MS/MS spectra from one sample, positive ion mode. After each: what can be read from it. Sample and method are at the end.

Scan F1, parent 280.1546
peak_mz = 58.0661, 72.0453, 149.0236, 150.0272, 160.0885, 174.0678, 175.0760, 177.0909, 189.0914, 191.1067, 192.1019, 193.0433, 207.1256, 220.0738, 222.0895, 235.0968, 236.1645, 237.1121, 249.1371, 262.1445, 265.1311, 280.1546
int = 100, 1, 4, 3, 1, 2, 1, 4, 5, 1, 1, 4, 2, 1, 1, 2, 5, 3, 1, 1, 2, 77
assignment = C3H8N+, -, -, -, -, -, -, -, C12H13O2+ (C3H9NO2 lost), -, -, -, -, -, -, -, C14H22NO2+ (CO2 lost), -, -, -, -, precursor
Result: Ion C15H22NO4+, likely [M]+ of C15H22NO4; structure open. Class: Tetrahydroisoquinolines. Estimated probability 0.84. Energy setting: 27.5.
Candidates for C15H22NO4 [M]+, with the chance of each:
COc1cc2c(cc1OC)C(CC(=O)O)[N+](C)(C)CC2 (in silico) 0.15
none of these 0.85

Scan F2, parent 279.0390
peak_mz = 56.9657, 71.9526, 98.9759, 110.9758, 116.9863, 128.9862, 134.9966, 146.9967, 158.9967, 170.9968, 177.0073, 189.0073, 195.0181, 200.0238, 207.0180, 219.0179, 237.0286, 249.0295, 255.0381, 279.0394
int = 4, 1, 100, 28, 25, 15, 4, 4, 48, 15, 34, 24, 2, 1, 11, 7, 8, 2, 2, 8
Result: Probably not a sample metabolite as such: calcium adduct ion, CaC8H15O8+. Estimated probability 0.93. Energy setting: 27.5.

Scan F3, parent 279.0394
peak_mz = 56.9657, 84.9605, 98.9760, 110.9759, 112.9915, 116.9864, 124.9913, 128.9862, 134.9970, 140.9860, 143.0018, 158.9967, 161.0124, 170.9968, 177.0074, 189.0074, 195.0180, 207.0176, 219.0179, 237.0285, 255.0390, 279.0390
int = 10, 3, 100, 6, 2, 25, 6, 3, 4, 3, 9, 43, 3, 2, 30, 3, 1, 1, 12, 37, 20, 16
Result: Probably not a sample metabolite as such: calcium adduct ion, CaC8H15O8+. Estimated probability 0.93. Energy setting: 27.5.

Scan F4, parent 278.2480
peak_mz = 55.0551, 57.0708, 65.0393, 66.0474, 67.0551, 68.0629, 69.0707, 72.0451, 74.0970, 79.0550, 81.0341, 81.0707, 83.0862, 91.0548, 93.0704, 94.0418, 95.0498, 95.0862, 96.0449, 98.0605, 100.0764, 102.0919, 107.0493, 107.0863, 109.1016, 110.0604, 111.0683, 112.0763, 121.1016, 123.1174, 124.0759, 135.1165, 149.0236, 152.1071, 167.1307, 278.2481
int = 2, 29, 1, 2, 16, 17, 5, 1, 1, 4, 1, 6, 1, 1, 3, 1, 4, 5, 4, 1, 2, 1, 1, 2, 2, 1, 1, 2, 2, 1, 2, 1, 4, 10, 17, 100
assignment = C4H7+, C4H9+, -, -, C5H7+, -, C5H9+, -, -, C6H7+, C5H5O+, C6H9+, -, -, C7H9+, -, C6H7O+, C7H11+, C5H6NO+, -, C5H10NO+, C5H12NO+, -, C8H11+, C8H13+, -, -, C6H10NO+, C9H13+, -, C7H10NO+, -, -, C9H14NO+, -, precursor
Result: Tentatively the lipid FA 14:3 amide of isobutylamine (C18H31NO, [M+H]+). Estimated probability 0.62. Energy setting: 27.5.

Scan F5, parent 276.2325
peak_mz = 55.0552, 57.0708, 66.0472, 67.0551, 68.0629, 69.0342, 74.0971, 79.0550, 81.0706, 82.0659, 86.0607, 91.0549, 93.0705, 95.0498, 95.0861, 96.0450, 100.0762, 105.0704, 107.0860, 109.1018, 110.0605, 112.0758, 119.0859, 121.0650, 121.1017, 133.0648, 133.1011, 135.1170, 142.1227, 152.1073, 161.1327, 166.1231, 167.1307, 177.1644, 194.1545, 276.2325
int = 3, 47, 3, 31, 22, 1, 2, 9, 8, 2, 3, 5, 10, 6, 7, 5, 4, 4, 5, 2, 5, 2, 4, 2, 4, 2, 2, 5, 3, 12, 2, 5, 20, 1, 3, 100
assignment = C4H7+, C4H9+, -, C5H7+, -, -, -, C6H7+, C6H9+, C5H8N+, C4H8NO+, C7H7+, C7H9+, C6H7O+, C7H11+, C5H6NO+, C5H10NO+, C8H9+, C8H11+, C8H13+, C6H8NO+, C6H10NO+, C9H11+, C8H9O+, C9H13+, -, C10H13+, C10H15+, C8H16NO+, C9H14NO+, -, C10H16NO+, -, -, C12H20NO+ (C6H10 lost), precursor
Result: Ion C18H30NO+, likely [M+H]+ of C18H29NO; structure open. Estimated probability 0.93. Energy setting: 27.5.

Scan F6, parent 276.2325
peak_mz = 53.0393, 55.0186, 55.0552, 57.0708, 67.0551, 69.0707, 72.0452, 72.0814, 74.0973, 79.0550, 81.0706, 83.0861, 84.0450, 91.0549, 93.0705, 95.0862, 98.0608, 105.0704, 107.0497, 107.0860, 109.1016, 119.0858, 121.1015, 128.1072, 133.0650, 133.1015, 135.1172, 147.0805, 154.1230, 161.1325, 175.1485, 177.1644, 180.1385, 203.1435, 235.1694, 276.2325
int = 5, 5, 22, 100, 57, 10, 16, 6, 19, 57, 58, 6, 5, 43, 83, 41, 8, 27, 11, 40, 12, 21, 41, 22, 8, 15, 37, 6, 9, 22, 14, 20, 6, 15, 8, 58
assignment = C4H5+, C3H3O+, C4H7+, C4H9+, C5H7+, C5H9+, C3H6NO+, C4H10N+, C4H12N+, C6H7+, C6H9+, C6H11+, C4H6NO+, C7H7+, C7H9+, C7H11+, C5H8NO+, C8H9+, C7H7O+, C8H11+, C8H13+, C9H11+, C9H13+, C7H14NO+, C9H9O+, C10H13+, C10H15+, C10H11O+, C9H16NO+, C12H17+, C13H19+, C13H21+ (C5H9NO lost), C11H18NO+ (C7H12 lost), C14H19O+ (C4H11N lost), -, precursor
Result: Ion C18H30NO+, likely [M+H]+ of C18H29NO; structure open. Estimated probability 0.89. Energy setting: 27.5.

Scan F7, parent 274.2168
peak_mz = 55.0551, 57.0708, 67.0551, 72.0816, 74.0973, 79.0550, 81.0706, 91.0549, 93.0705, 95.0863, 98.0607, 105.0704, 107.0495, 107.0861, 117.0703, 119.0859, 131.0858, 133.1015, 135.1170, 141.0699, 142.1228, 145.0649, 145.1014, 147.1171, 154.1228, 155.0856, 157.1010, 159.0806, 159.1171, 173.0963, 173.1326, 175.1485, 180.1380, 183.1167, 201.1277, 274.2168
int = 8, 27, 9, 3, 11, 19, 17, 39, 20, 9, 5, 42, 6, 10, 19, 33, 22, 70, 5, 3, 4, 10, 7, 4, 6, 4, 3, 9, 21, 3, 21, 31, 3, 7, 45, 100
assignment = C4H7+, C4H9+, C5H7+, C4H10N+, C4H12N+, C6H7+, C6H9+, C7H7+, C7H9+, C7H11+, C5H8NO+, C8H9+, C7H7O+, C8H11+, C9H9+, C9H11+, C10H11+, C10H13+, C10H15+, C11H9+, C8H16NO+, C10H9O+, C11H13+, C11H15+, C9H16NO+, -, C12H13+, C11H11O+, C12H15+, C12H13O+, C13H17+, C13H19+ (C5H9NO lost), C11H18NO+ (C7H10 lost), -, C14H17O+ (C4H11N lost), precursor
Result: Tentatively the lipid FA 14:5 amide of isobutylamine (C18H27NO, [M+H]+). Estimated probability 0.66. Energy setting: 27.5.

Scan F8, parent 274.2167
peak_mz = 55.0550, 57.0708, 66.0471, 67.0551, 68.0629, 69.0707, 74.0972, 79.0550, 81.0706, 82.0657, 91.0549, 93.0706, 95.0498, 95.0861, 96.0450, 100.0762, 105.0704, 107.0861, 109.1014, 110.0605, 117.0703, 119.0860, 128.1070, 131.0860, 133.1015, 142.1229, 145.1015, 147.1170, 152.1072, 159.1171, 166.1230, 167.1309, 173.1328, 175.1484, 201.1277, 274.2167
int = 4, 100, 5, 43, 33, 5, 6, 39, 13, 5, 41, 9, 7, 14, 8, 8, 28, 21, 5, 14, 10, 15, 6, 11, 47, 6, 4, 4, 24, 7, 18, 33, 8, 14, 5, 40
assignment = C4H7+, C4H9+, -, C5H7+, -, C5H9+, C4H12N+, C6H7+, C6H9+, C5H8N+, C7H7+, C7H9+, C6H7O+, C7H11+, C5H6NO+, C5H10NO+, C8H9+, C8H11+, C8H13+, C6H8NO+, C9H9+, C9H11+, C7H14NO+, C10H11+, C10H13+, C8H16NO+, -, C11H15+, C9H14NO+, C12H15+, C10H16NO+, -, C13H17+, C13H19+ (C5H9NO lost), C14H17O+ (C4H11N lost), precursor
Result: Tentatively the lipid FA 14:5 amide of isobutylamine (C18H27NO, [M+H]+). Estimated probability 0.70. Energy setting: 27.5.

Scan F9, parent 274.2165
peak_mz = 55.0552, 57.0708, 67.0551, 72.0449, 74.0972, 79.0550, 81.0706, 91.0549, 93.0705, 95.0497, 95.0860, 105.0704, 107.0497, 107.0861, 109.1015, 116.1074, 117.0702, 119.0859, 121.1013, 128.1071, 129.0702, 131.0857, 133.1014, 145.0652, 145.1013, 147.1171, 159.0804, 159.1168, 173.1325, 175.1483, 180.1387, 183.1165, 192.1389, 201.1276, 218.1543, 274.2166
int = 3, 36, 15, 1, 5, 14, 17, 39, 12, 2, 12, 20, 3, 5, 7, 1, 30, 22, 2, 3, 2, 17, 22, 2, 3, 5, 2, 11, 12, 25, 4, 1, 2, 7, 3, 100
assignment = C4H7+, C4H9+, C5H7+, -, C4H12N+, C6H7+, C6H9+, C7H7+, C7H9+, C6H7O+, C7H11+, C8H9+, C7H7O+, C8H11+, C8H13+, -, C9H9+, C9H11+, C9H13+, C7H14NO+, C10H9+, C10H11+, C10H13+, C10H9O+, C11H13+, C11H15+, C11H11O+, C12H15+, C13H17+, C13H19+ (C5H9NO lost), C11H18NO+ (C7H10 lost), -, C12H18NO+ (C6H10 lost), C14H17O+ (C4H11N lost), C14H20NO+ (C4H8 lost), precursor
Result: Tentatively the lipid FA 14:5 amide of isobutylamine (C18H27NO, [M+H]+). Estimated probability 0.68. Energy setting: 27.5.

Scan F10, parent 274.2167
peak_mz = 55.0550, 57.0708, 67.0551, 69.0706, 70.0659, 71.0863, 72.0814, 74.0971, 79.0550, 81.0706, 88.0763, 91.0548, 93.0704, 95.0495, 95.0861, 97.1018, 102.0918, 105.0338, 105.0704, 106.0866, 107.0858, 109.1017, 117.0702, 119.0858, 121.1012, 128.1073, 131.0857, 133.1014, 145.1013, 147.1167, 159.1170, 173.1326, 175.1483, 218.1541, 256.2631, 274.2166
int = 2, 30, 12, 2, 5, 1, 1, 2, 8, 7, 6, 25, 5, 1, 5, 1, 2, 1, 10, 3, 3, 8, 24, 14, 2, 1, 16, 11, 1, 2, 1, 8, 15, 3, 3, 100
assignment = C4H7+, C4H9+, C5H7+, C5H9+, C4H8N+, C5H11+, C4H10N+, C4H12N+, C6H7+, C6H9+, C4H10NO+, C7H7+, C7H9+, C6H7O+, C7H11+, -, C5H12NO+, C7H5O+, C8H9+, -, C8H11+, C8H13+, C9H9+, C9H11+, C9H13+, C7H14NO+, C10H11+, C10H13+, C11H13+, C11H15+, C12H15+, C13H17+, C13H19+ (C5H9NO lost), C14H20NO+ (C4H8 lost), -, precursor
Result: Tentatively the lipid FA 14:5 amide of isobutylamine (C18H27NO, [M+H]+). Estimated probability 0.67. Energy setting: 27.5.

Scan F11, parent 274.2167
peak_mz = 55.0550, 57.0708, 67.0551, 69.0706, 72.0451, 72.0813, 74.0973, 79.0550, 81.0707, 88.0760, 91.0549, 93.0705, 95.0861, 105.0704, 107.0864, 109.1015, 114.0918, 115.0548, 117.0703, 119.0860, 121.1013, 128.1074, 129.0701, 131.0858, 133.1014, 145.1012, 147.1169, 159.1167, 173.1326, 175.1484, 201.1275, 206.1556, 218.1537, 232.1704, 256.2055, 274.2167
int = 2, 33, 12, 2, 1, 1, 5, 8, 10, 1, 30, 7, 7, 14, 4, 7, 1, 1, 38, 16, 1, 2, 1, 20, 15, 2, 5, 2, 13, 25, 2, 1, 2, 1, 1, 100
assignment = C4H7+, C4H9+, C5H7+, C5H9+, -, -, C4H12N+, C6H7+, C6H9+, -, C7H7+, C7H9+, C7H11+, C8H9+, C8H11+, C8H13+, -, -, C9H9+, C9H11+, -, C7H14NO+, -, C10H11+, C10H13+, C11H13+, C11H15+, C12H15+, C13H17+, C13H19+ (C5H9NO lost), C14H17O+ (C4H11N lost), -, C14H20NO+ (C4H8 lost), -, -, precursor
Result: Tentatively the lipid FA 14:5 amide of isobutylamine (C18H27NO, [M+H]+). Estimated probability 0.67. Energy setting: 27.5.

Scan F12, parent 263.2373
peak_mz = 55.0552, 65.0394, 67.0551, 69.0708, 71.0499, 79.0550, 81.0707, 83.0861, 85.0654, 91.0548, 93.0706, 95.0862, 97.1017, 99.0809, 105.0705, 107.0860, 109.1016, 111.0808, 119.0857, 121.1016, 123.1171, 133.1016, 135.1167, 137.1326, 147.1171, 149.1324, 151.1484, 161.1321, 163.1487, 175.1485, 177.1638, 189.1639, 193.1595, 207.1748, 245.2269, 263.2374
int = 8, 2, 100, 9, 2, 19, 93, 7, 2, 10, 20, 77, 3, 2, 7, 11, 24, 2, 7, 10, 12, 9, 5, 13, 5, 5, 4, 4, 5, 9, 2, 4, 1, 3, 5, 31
assignment = C4H7+, -, C5H7+, C5H9+, -, C6H7+, C6H9+, C6H11+, -, C7H7+, C7H9+, C7H11+, -, -, C8H9+, C8H11+, C8H13+, -, C9H11+, C9H13+, C9H15+, C10H13+, C10H15+, C10H17+, C11H15+, C11H17+, -, C12H17+, C12H19+, C13H19+ (C5H12O lost), -, C14H21+ (C4H10O lost), -, -, C18H29+ (H2O lost), precursor
Result: Composition C18H31O+; not identified further. Class: Fatty Acyls. Estimated probability 1.00. Energy setting: 27.5.

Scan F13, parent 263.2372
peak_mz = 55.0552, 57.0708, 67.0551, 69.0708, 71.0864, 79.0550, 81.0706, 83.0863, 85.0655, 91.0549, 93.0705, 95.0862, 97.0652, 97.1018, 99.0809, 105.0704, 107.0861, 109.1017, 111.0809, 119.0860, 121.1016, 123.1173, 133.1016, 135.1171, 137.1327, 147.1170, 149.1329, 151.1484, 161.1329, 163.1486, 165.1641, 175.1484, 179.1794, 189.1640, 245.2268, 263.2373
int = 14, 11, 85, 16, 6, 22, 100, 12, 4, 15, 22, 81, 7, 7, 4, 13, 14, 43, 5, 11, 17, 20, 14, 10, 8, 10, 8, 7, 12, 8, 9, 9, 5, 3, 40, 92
assignment = C4H7+, C4H9+, C5H7+, C5H9+, C5H11+, C6H7+, C6H9+, C6H11+, C5H9O+, C7H7+, C7H9+, C7H11+, C6H9O+, C7H13+, C6H11O+, C8H9+, C8H11+, C8H13+, C7H11O+, C9H11+, C9H13+, C9H15+, C10H13+, C10H15+, C10H17+, C11H15+, C11H17+, C11H19+, C12H17+, C12H19+, C12H21+ (C6H10O lost), C13H19+ (C5H12O lost), C13H23+ (C5H8O lost), -, C18H29+ (H2O lost), precursor
Result: Composition C18H31O+; not identified further. Class: Fatty Acyls. Estimated probability 1.00. Energy setting: 27.5.

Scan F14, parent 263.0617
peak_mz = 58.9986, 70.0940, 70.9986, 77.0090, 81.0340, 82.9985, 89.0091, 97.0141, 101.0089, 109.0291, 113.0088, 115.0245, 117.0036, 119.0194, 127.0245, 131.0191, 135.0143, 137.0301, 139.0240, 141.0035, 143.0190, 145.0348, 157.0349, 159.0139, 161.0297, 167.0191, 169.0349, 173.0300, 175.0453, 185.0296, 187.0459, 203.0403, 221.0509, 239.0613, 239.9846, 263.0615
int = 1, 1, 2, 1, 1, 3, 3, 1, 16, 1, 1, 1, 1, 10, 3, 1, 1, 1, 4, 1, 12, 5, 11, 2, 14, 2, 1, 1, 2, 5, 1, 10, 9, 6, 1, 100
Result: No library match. Formula: undetermined. Mass differences fit C2H2O to 221.0509, C2H4O2 to 203.0403, C6H10O5 to 101.0089, C6H12O6 to 82.9985. Energy setting: 27.5.

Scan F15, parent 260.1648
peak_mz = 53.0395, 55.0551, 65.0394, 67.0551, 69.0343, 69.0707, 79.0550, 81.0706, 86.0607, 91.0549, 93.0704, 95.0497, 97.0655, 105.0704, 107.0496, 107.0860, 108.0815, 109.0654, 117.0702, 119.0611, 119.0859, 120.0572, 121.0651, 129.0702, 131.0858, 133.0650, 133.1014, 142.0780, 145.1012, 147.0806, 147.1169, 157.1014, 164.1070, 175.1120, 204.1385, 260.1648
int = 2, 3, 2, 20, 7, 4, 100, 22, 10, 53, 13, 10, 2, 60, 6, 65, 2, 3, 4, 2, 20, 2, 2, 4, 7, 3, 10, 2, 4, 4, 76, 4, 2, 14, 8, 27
assignment = -, -, -, C5H7+, C4H5O+, -, C6H7+, C6H9+, C4H8NO+, C7H7+, C7H9+, C6H7O+, -, C8H9+, C7H7O+, C8H11+, -, -, C9H9+, -, C9H11+, -, -, C10H9+, C10H11+, -, C10H13+, -, -, -, C11H15+, -, -, C12H15O+ (C4H7NO lost), C13H18NO+ (C3H4O lost), precursor
Result: Ion C16H22NO2+, likely [M+H]+ of C16H21NO2; structure open. Estimated probability 0.84. Energy setting: 27.5.

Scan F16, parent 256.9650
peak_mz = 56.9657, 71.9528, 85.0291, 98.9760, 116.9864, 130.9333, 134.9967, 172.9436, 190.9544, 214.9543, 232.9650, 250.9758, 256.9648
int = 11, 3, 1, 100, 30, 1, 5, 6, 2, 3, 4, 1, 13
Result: Likely inorganic or metal-containing ion. Estimated probability 0.80. Energy setting: 27.5.

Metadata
Organism listed for the study: Zanthoxylum armatum
Acquired on: Q Exactive
Dataset: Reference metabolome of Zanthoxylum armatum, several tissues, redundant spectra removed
